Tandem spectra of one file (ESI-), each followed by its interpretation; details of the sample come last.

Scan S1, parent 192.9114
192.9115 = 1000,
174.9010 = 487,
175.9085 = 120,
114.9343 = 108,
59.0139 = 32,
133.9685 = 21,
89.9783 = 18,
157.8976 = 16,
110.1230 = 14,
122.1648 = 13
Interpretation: Likely inorganic or metal-containing ion. (p = 0.80). Eluted at 4.9 min. CE 40.

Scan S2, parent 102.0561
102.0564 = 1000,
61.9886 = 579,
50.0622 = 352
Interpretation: Ion formula probably C4H8NO2-. This ion alone may not settle the call. Eluted at 4.7 min. CE 50.

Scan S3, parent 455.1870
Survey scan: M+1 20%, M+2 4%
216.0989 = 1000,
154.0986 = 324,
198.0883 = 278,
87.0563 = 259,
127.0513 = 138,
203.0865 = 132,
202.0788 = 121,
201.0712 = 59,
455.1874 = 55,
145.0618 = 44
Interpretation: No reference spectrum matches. No formula scored well. Low-mass fragments fit 154.0986 C7H12N3O-, 127.0513 C5H7N2O2-, 87.0563 C3H7N2O-. Eluted at 4.8 min. CE 40.

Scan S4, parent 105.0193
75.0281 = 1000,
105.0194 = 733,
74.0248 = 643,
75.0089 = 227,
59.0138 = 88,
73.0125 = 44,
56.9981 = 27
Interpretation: Ion formula C3H5O4-; adduct and structure open. The spectrum may be mixed. Eluted at 4.6 min. CE 30.

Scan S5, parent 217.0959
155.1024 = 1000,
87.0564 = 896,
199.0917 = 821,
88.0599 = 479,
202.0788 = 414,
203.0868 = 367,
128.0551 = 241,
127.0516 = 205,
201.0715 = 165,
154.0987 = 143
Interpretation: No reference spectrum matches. No formula scored well. Low-mass fragments fit 154.0987 C7H12N3O-, 127.0516 C5H7N2O2-, 87.0564 C3H7N2O-. The spectrum may be mixed. Eluted at 4.8 min. CE 40.

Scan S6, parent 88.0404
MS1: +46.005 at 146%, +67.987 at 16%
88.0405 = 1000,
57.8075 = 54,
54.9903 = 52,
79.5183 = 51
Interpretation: Ion formula C3H6NO2-; adduct and structure open. This scan alone may not settle the call. Eluted at 4.9 min. CE 40.

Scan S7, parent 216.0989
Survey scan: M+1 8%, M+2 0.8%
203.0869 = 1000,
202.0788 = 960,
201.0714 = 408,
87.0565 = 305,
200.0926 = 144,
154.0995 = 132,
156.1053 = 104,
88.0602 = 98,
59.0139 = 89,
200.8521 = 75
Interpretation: Ion formula probably C8H14N3O4-. Some main peaks are unassigned, so the spectrum may be mixed. Eluted at 4.7 min. CE 50.

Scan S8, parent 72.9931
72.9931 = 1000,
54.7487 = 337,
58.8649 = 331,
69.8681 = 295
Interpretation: Ion formula C2HO3-; adduct and structure open. This ion alone may not settle the call. The spectrum may be mixed. Eluted at 4.7 min. CE 30.

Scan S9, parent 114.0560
70.0299 = 1000 "C3H4NO- loss of C2H4O",
114.0563 = 596 "C5H8NO2- (precursor)",
59.0140 = 129 "C2H3O2- loss of C3H5N",
97.9315 = 95,
71.0137 = 65 "C3H3O2- loss of C2H5N",
81.0359 = 56
Interpretation: Likely formula C5H9NO2 ([M-H]-, ion C5H8NO2-). (p = 0.89) The spectrum may be mixed. Eluted at 4.6 min. CE 40.

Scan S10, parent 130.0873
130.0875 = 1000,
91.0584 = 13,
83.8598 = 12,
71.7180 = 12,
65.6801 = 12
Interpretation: Ion formula C6H12NO2-; adduct and structure open. This scan alone may not settle the call. Eluted at 4.9 min. CE 20.

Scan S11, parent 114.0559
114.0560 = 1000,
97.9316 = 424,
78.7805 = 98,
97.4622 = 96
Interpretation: Ion formula probably C5H8NO2-. This scan alone may not settle the call. Eluted at 4.8 min. CE 40.

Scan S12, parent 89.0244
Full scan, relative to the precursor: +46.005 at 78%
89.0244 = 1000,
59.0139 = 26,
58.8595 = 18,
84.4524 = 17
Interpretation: Ion formula C3H5O3-; adduct and structure open. This scan alone may not settle the call. Eluted at 4.7 min. CE 30.

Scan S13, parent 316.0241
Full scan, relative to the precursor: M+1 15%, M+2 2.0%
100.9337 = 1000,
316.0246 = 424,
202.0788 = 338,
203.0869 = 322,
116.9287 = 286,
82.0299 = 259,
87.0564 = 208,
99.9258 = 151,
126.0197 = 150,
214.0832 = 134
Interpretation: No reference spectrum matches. No formula scored well. Low-mass fragments fit 126.0197 C5H4NO3-, 87.0564 C3H7N2O-, 82.0299 C4H4NO-. Eluted at 4.8 min. CE 40.

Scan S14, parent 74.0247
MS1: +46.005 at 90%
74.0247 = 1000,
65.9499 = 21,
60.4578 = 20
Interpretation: Ion formula C2H4NO2-; adduct and structure open. May be an in-source fragment. Eluted at 4.8 min. CE 20.

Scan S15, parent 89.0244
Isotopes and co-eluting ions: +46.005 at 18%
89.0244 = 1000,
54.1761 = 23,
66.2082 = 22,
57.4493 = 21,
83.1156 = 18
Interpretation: Ion formula C3H5O3-; adduct and structure open. This scan alone may not settle the call. Eluted at 4.9 min. CE 30.

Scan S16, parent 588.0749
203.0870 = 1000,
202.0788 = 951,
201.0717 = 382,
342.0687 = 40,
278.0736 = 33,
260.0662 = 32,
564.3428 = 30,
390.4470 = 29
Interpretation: Likely formula C16H25N5O15P2 ([M-H]-, ion C16H24N5O15P2-). Likely class: Purine nucleotides. (p = 0.75). Eluted at 4.7 min. CE 50.
Possible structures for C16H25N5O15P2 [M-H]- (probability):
- GDP-L-fucose, CC1OC(OP(=O)(O)OP(=O)(O)OCC2OC(n3cnc4c(=O)[nH]c(N)nc43)C(O)C2O)C(O)C(O)C1O (30%)
- not listed (70%)

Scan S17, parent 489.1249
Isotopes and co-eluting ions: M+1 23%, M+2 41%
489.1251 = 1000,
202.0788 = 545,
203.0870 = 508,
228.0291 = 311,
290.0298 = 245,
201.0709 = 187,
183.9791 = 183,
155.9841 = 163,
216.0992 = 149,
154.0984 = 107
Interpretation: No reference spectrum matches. No formula scored well. Low-mass fragments fit 154.0984 C7H12N3O-. Eluted at 4.8 min. CE 40.

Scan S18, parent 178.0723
178.0726 = 1000 "C6H12NO5- (precursor)",
59.0139 = 784 "C2H3O2- loss of C4H9NO3",
64.0462 = 346
Interpretation: Ion formula C6H12NO5-; adduct and structure open. This scan alone may not settle the call. (p = 0.92). Eluted at 4.7 min. CE 30.
Possible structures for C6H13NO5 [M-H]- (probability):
- Tricine, O=C(O)CNC(CO)(CO)CO (42%)
- 2-(2,3,4-trihydroxybutylamino)acetic acid, O=C(O)CNCC(O)C(O)CO (10%)
- O=C(O)C[N+]([O-])(CCO)CCO (in silico) (3%)
- not listed (45%)

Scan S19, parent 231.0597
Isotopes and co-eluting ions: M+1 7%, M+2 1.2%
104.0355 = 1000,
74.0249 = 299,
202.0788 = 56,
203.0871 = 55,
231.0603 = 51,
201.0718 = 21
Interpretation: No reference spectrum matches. No formula scored well. Low-mass fragments fit 104.0355 C3H6NO3-, 74.0249 C2H4NO2-. Eluted at 4.7 min. CE 40.

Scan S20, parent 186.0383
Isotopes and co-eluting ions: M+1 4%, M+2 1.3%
104.0354 = 1000 "C3H6NO3- loss of C2H3NaO2",
74.0248 = 439 "C2H4NO2- loss of C3H5NaO3"
Interpretation: Likely formula C4H9NO3 ([M-H+HCOONa]-, ion C5H9NNaO5-). This ion alone may not settle the call. (p = 0.89). Eluted at 4.7 min. CE 40.

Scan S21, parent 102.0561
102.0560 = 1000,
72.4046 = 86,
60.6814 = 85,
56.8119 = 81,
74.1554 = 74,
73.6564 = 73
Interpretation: Ion formula probably C4H8NO2-. This ion alone may not settle the call. Eluted at 4.6 min. CE 50.

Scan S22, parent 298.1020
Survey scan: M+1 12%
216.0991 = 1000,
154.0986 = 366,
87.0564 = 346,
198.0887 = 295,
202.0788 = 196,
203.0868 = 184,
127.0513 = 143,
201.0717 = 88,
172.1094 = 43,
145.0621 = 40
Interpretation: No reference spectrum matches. No formula scored well. Low-mass fragments fit 154.0986 C7H12N3O-, 127.0513 C5H7N2O2-, 87.0564 C3H7N2O-. Eluted at 4.8 min. CE 40.

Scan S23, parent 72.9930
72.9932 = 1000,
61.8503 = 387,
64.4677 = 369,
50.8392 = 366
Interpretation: Ion formula C2HO3-; adduct and structure open. This ion alone may not settle the call. The spectrum may be mixed. Eluted at 4.8 min. CE 30.

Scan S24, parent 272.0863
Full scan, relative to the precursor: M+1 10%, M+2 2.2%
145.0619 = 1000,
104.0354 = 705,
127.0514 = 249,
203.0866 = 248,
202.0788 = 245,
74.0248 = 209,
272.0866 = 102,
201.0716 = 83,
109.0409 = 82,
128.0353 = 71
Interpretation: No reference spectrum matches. No formula scored well. Low-mass fragments fit 145.0619 C5H9N2O3-, 128.0353 C5H6NO3-, 127.0514 C5H7N2O2-, 109.0409 C5H5N2O-, 104.0354 C3H6NO3-, 74.0248 C2H4NO2-. Eluted at 4.7 min. CE 40.

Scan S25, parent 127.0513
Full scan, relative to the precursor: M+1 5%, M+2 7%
127.0515 = 1000 "C5H7N2O2- (precursor)",
109.0413 = 489 "C5H5N2O- loss of H2O",
59.0140 = 410 "C2H3O2- loss of C3H4N2",
77.0902 = 217
Interpretation: Likely formula C5H8N2O2 ([M-H]-, ion C5H7N2O2-). (p = 0.89). Eluted at 4.8 min. CE 40.
Possible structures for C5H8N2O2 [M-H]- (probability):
- 2-methylbut-2-enediamide, CC(=CC(N)=O)C(N)=O (6%)
- 2-formamidobut-2-enamide, CC=C(NC=O)C(N)=O (5%)
- Pyroglutamic acid amide, NC(=O)C1CCC(=O)N1 (3%)
- not listed (86%)

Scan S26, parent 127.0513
85.0296 = 1000 "C4H5O2- loss of CH2N2",
60.8328 = 797
Interpretation: Likely formula C5H8N2O2 ([M-H]-, ion C5H7N2O2-). This scan alone may not settle the call. (p = 0.83). Eluted at 4.8 min. CE 30.
Possible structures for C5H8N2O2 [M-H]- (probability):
- 2-methylbut-2-enediamide, CC(=CC(N)=O)C(N)=O (11%)
- 2-formamidobut-2-enamide, CC=C(NC=O)C(N)=O (5%)
- Pyroglutamic acid amide, NC(=O)C1CCC(=O)N1 (3%)
- not listed (81%)

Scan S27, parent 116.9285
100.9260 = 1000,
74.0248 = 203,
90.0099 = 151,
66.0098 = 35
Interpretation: Likely inorganic or metal-containing ion. This scan alone may not settle the call. (p = 0.77). Eluted at 4.9 min. CE 40.

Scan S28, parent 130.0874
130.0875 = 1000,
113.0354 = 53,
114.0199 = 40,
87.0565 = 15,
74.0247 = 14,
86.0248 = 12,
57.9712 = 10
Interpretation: Ion formula probably C6H12NO2-. Eluted at 4.6 min. CE 20.

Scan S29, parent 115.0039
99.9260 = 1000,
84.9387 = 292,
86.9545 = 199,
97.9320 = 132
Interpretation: Likely formula C4H4O4 ([M-H]-, ion C4H3O4-). Eluted at 4.6 min. CE 10.

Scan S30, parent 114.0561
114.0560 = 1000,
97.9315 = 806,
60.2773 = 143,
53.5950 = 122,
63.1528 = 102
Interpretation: Ion formula probably C5H8NO2-. This scan alone may not settle the call. Some main peaks are unassigned, so the spectrum may be mixed. Eluted at 4.9 min. CE 40.

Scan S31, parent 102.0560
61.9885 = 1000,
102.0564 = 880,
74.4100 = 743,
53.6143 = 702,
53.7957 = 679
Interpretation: Ion formula C4H8NO2-; adduct and structure open. May be an in-source fragment. Some main peaks are unassigned, so the spectrum may be mixed. Eluted at 4.8 min. CE 50.

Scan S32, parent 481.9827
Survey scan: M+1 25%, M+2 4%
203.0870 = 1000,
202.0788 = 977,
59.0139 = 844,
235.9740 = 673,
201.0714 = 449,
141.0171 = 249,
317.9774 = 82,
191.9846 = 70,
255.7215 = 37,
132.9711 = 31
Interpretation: Likely salt cluster ion: C10H17NO12PNa3K-. (p = 0.62). Eluted at 4.9 min. CE 40.

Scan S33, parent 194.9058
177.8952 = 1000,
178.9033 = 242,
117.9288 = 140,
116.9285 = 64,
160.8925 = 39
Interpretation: Likely inorganic or metal-containing ion. (p = 0.80). Eluted at 4.9 min. CE 40.

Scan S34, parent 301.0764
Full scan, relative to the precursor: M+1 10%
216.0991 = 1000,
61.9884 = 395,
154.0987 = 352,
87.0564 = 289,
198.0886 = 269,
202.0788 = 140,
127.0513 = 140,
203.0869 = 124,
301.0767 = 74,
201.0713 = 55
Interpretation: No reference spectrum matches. No formula scored well. Low-mass fragments fit 87.0564 C3H7N2O-. Eluted at 4.8 min. CE 40.

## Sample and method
MS platform: Thermo Orbitrap Exploris 120
Run type: pooled QC
Run details: material: Colon; chromatography: HILIC; Atlantis Premier BEH Z-HILIC Column (2.1 × 100 mm, 1.7 μm)
Title: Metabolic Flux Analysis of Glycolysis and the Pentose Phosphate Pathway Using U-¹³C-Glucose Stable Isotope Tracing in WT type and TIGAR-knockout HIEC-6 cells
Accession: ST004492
